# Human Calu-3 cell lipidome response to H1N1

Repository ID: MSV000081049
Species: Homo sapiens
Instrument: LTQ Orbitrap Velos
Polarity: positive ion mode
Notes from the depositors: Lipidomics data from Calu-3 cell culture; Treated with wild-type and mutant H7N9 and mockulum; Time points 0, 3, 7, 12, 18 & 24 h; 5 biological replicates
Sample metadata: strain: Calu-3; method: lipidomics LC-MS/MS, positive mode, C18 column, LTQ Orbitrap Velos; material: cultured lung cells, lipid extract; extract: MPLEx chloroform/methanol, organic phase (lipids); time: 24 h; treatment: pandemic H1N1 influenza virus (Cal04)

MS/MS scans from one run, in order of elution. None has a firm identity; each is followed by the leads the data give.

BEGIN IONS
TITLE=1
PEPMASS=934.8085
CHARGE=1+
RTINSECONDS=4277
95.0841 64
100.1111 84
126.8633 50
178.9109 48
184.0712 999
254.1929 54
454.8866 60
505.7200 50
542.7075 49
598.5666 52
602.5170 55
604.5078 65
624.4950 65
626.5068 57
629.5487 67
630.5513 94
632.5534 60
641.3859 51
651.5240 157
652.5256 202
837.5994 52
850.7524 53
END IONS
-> Low-mass fragments fit 100.1111 C6H14N+, 95.0841 C7H11+.

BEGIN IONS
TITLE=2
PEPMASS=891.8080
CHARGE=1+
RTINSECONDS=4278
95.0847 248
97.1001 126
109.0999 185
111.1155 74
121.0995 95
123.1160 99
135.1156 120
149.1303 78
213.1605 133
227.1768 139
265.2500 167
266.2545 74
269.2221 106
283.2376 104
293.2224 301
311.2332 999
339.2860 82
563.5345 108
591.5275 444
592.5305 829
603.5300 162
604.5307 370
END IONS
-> Low-mass fragments fit 135.1156 C10H15+, 123.1160 C9H15+, 121.0995 C9H13+, 111.1155 C8H15+, 109.0999 C8H13+, 97.1001 C7H13+, 95.0847 C7H11+.

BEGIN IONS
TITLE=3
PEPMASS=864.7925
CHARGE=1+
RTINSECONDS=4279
95.0845 118 C7H11+
97.1003 63 C7H13+
109.0998 78 C8H13+
123.1151 71 C9H15+
135.1149 52 C10H15+
161.1310 51 C12H17+
199.1455 59 C15H19+
213.1612 95 C16H21+
227.1763 107 C17H23+
265.2497 58 C18H33O+
269.2235 116 C20H29+
283.2390 128 C21H31+
293.2228 254 C22H29+
311.2331 999 C22H31O+
313.2699 93 C19H37O3+
537.5204 137
565.5122 158 C36H69O4+
566.5166 298
577.5146 78
578.5168 249
591.5200 71
592.5311 285
END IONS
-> Ion C54H106NO6+, likely [M+NH4]+ of C54H102O6; structure open. Estimated probability 0.88.

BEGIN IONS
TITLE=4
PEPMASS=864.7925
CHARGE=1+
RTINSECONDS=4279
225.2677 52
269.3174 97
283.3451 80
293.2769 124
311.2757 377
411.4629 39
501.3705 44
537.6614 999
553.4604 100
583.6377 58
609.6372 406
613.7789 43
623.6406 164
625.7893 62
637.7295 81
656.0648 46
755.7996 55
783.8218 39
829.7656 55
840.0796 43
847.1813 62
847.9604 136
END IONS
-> Best ion formula, uncertain: C54H106NO6+. A better scan would help confirm this.

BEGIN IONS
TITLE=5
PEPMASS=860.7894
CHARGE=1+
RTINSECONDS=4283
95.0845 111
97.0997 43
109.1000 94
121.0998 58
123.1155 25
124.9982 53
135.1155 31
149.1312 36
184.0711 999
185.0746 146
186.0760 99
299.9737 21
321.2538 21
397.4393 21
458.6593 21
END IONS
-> Low-mass fragments fit 121.0998 C9H13+, 109.1000 C8H13+, 95.0845 C7H11+.

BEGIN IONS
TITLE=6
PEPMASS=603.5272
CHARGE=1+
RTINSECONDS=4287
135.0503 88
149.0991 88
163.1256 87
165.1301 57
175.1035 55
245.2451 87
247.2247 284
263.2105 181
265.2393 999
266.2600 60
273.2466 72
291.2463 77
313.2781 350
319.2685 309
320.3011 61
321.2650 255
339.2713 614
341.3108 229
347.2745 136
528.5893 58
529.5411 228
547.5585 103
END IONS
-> Ion formula C39H71O4+; adduct and structure open. A better scan would help confirm this. Some main peaks are unassigned, so the spectrum may be mixed.

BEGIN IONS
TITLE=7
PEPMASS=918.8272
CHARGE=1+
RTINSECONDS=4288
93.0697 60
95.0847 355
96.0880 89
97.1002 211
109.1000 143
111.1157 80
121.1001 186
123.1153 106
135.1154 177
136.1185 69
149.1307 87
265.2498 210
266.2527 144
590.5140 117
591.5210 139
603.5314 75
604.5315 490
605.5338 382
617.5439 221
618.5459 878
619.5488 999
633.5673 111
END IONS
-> Low-mass fragments fit 149.1307 C11H17+, 135.1154 C10H15+, 123.1153 C9H15+, 121.1001 C9H13+, 111.1157 C8H15+, 109.1000 C8H13+, 97.1002 C7H13+, 95.0847 C7H11+.

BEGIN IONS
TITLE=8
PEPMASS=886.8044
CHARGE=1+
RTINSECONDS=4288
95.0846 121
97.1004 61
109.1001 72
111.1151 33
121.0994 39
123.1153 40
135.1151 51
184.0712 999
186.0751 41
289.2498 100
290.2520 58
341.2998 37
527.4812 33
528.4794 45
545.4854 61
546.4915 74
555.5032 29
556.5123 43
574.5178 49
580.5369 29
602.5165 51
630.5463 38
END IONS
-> Low-mass fragments fit 135.1151 C10H15+, 109.1001 C8H13+, 97.1004 C7H13+, 95.0846 C7H11+.
